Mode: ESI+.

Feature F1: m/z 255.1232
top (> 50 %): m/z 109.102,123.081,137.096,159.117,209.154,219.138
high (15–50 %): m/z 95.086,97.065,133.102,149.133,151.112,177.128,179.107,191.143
Likely formula C13H18O5 ([M+H]+, ion C13H19O5+). Retention time: 13.0 min.

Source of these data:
Source given for the study: C57BL/6
MS platform: Q-Exactive
Preparation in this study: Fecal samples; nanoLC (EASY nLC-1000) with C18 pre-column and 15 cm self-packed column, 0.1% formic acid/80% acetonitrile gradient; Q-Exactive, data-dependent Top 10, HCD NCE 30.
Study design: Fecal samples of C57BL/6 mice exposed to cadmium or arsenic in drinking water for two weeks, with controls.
Method: nanoLC Q-Exactive positive DDA
Data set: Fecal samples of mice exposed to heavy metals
